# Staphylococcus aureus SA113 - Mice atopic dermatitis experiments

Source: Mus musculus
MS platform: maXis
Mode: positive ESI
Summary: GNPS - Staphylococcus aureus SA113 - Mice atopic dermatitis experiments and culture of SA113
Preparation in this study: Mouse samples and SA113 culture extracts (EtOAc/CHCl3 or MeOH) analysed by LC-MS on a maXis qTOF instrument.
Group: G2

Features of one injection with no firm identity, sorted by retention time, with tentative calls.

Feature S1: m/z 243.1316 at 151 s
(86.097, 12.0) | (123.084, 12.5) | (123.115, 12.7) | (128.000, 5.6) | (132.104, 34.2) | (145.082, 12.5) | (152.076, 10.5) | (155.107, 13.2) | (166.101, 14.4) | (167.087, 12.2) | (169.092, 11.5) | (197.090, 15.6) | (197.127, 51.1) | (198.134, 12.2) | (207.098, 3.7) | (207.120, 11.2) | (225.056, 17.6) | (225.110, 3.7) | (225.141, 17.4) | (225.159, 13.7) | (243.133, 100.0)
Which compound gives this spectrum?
Composition C11H19N2O4+; not identified further. This scan alone may not settle the call.

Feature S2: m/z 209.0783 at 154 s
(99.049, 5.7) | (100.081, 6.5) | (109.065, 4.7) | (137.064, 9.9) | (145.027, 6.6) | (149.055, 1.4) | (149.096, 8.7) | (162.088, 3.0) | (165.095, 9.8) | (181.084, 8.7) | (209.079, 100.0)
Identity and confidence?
Composition C9H14NaO4+; not identified further. Another ion of the same compound would help confirm this.

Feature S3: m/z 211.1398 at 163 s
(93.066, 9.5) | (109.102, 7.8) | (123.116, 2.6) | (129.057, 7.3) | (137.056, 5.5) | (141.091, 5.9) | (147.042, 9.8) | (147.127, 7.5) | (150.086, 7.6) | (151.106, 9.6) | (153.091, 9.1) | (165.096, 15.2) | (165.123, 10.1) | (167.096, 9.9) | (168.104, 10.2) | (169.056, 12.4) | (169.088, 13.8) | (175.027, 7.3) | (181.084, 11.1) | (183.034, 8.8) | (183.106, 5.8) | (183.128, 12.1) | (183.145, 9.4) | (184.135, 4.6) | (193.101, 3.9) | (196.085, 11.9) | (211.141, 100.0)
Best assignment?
Precursor loses CH2O2 + H2O to 147.127. Small ions: 165.123 C6H17N2O3+, 151.106 C5H15N2O3+. No formula scored well. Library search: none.

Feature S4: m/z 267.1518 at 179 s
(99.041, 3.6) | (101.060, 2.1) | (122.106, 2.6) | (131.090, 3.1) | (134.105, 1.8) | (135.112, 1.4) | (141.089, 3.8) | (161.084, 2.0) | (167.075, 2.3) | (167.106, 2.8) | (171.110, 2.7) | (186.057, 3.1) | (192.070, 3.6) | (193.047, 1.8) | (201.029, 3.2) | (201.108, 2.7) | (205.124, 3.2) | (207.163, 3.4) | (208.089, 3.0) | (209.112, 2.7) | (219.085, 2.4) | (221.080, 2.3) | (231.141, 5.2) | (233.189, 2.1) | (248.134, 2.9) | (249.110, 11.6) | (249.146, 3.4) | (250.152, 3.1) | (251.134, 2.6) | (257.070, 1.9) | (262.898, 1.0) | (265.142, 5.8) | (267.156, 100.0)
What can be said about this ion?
Best ion formula, uncertain: C13H24NaO4+. This scan alone may not settle the call.

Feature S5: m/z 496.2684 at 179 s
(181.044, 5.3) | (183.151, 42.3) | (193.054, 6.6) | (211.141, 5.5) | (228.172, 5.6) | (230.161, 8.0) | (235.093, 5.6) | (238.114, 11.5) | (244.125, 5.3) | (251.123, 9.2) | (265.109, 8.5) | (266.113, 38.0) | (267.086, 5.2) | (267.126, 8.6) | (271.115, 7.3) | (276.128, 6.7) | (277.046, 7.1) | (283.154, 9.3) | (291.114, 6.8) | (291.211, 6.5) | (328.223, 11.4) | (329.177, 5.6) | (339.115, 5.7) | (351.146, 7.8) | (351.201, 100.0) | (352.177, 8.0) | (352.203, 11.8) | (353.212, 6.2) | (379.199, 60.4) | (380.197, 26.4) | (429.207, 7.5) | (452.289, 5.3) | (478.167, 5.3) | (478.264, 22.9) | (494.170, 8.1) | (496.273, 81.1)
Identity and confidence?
Likely formula C23H37N5O7 ([M+H]+, ion C23H38N5O7+). Likely class: Polypeptides. This scan alone may not settle the call. Confidence 0.85.
Possible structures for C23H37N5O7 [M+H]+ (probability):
  CCC(C)C(NC(=O)C1CCCN1C(=O)CNC(=O)C1CCC(=O)N1)C(=O)NC(C(=O)O)C(C)C (in silico), p=0.12
  CC(C)CC(NC(=O)C1CCCN1C(=O)CNC(=O)C1CCC(=O)N1)C(=O)NC(C(=O)O)C(C)C (in silico), p=0.03
  other, p=0.85
Fragment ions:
  183.151 = C10H19N2O+
  211.141 = C6H19N4O4+
  228.172 = C11H22N3O2+
  230.161 = C9H20N5O2+
  235.093 = C8H15N2O6+
  238.114 = C6H16N5O5+
  244.125 = C5H18N5O6+
  266.113 = C12H16N3O4+
  271.115 = C20H15O+
  276.128 = C9H18N5O5+
  283.154 = C15H23O5+
  329.177 = C20H25O4+
  351.146 = C18H23O7+
  351.201 = C17H27N4O4+
  352.177 = C18H26NO6+
  379.199 = C18H27N4O5+
  452.289 = C22H38N5O5+
  478.264 = C23H36N5O6+
  496.273 = C23H38N5O7+ precursor

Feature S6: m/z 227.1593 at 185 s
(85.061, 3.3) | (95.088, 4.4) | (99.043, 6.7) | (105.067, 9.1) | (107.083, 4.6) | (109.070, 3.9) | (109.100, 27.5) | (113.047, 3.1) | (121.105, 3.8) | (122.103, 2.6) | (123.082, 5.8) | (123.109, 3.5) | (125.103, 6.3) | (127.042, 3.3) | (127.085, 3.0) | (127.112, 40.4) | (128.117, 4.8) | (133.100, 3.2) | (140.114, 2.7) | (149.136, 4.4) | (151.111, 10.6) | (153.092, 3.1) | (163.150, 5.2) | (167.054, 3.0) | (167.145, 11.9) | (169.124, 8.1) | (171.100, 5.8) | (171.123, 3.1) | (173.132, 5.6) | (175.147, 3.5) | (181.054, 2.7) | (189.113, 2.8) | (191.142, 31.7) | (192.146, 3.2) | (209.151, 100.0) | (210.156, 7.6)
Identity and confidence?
Precursor loses H2O to 209.151, 2 H2O to 191.142. Small ions: 163.150 C12H19+. Tentative formulas, best first: C11H24NaO3+ 0.15. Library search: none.

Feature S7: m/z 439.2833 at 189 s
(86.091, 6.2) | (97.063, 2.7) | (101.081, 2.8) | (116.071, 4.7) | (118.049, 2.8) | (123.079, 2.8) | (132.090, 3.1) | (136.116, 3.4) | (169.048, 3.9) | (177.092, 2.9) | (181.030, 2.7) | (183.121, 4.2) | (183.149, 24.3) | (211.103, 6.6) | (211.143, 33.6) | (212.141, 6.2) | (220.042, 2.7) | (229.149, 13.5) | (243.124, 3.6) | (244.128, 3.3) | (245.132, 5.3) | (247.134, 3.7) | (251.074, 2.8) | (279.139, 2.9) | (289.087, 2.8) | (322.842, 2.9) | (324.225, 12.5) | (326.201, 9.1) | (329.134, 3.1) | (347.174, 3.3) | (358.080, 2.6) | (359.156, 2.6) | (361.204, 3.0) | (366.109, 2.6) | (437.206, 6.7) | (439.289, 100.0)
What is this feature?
Small ions: 118.049 C4H8NO3+, 116.071 C5H10NO2+. No formula scored well. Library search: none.

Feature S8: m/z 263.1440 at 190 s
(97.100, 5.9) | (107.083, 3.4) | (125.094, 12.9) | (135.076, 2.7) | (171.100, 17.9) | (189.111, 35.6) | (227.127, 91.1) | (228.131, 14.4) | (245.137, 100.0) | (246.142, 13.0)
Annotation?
Likely formula C12H22O6 ([M+H]+, ion C12H23O6+). Confidence 0.75.
Fragment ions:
  97.100 = C7H13+
  189.111 = C9H17O4+
  227.127 = C12H19O4+
  245.137 = C12H21O5+

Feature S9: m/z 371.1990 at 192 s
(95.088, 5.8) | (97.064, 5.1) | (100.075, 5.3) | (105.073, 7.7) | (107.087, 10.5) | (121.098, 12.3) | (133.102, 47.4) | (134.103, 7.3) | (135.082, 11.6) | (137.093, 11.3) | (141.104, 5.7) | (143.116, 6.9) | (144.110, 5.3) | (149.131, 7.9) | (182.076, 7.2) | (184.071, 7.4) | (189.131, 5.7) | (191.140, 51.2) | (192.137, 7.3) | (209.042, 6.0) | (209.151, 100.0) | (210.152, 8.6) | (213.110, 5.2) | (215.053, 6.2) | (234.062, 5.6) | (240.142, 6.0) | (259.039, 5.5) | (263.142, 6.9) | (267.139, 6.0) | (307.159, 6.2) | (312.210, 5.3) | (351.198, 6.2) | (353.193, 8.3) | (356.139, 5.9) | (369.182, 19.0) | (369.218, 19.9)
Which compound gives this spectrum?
Precursor loses C6H10O5 to 209.151, C6H12O6 to 191.140. Small ions: 141.104 C7H13N2O+, 107.087 C8H11+. No formula scored well. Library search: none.

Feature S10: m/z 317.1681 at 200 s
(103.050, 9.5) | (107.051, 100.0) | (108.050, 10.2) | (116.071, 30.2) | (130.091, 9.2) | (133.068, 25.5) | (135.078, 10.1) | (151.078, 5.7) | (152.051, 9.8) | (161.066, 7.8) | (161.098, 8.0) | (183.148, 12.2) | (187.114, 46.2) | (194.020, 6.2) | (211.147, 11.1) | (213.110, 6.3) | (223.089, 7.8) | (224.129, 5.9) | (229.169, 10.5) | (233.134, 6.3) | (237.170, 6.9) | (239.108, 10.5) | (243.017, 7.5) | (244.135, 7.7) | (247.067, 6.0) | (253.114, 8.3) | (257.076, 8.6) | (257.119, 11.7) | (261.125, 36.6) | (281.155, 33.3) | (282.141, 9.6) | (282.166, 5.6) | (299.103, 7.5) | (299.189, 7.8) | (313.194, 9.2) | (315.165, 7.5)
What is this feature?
Small ions: 116.071 C5H10NO2+. Tentative formulas, best first: C14H25N2O6+ 0.16. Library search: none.

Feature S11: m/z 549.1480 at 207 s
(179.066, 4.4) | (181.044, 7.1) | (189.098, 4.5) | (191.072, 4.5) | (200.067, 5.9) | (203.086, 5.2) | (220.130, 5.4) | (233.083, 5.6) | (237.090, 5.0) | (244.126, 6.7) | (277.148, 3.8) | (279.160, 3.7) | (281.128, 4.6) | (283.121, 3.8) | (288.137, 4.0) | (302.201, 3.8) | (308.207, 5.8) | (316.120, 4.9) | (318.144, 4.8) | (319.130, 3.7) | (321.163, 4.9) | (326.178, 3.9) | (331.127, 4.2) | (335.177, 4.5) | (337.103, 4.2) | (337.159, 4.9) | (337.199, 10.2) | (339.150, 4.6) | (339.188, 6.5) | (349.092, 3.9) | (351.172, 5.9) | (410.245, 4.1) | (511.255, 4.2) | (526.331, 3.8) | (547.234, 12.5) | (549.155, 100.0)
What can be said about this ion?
Composition C24H30NaO13+; not identified further. Another ion of the same compound would help confirm this.

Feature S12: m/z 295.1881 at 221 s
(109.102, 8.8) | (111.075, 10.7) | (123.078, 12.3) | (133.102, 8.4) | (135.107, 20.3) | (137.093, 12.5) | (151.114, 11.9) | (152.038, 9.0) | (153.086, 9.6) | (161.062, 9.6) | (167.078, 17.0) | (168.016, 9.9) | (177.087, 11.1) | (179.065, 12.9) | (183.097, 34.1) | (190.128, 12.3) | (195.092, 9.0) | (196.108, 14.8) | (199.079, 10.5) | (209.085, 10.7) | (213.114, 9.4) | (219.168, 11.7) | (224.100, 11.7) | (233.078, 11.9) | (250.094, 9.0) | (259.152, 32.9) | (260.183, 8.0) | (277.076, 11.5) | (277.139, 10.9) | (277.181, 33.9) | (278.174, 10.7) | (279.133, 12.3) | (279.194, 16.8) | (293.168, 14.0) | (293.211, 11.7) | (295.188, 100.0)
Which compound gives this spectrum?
Precursor loses H2O to 277.181. Small ions: 133.102 C10H13+, 109.102 C8H13+. No formula scored well. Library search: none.

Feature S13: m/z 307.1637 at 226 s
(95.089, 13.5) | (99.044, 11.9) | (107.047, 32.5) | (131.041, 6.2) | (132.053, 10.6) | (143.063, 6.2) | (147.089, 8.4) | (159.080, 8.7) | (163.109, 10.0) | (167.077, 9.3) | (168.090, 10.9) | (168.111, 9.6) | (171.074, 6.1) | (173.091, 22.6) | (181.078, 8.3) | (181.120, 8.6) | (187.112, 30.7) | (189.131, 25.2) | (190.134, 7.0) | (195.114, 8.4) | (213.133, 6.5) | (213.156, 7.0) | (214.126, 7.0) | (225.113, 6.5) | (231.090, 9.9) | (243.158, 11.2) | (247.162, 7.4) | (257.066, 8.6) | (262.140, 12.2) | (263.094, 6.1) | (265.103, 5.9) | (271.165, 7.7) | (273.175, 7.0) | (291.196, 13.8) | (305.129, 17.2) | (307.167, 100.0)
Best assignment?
Best ion formula, uncertain: C16H23N2O4+. Another ion of the same compound would help confirm this.

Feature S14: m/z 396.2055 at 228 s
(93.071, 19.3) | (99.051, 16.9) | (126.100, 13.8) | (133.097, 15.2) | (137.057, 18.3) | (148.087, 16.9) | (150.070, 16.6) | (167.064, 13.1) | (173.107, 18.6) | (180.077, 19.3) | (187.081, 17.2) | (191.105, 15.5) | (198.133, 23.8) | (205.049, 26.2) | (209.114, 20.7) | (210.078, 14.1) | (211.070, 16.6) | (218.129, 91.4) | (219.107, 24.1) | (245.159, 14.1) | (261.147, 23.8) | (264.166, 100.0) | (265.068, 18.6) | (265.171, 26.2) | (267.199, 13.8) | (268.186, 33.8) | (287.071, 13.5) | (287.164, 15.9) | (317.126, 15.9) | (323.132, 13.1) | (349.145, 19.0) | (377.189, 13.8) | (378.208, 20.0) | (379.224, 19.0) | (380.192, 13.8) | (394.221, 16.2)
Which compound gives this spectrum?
Precursor loses C5H8O4 to 264.166. Small ions: 133.097 C5H13N2O2+, 93.071 C7H9+. No formula scored well. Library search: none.

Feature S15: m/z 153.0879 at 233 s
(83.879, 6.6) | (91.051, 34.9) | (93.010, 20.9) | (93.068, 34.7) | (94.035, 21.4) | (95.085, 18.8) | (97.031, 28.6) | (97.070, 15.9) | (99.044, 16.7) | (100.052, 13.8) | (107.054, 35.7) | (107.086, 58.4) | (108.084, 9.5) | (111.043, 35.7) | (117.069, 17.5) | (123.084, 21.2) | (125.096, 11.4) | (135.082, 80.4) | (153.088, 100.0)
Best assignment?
Composition C7H14NaO2+; not identified further. Another ion of the same compound would help confirm this.

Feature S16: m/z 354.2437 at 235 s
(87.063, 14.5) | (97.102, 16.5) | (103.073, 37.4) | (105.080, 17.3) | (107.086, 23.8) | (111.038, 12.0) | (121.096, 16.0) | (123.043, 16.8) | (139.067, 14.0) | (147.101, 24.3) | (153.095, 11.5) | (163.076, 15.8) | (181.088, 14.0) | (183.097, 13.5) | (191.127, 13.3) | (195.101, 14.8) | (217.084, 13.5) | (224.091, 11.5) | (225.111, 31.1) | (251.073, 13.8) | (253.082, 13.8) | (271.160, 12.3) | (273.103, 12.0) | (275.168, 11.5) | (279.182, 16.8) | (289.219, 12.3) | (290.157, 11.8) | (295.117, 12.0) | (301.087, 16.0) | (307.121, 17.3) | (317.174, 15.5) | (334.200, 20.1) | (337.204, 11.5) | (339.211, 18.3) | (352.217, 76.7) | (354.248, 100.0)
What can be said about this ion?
Small ions: 121.096 C4H13N2O2+, 97.102 C7H13+. No formula scored well. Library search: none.
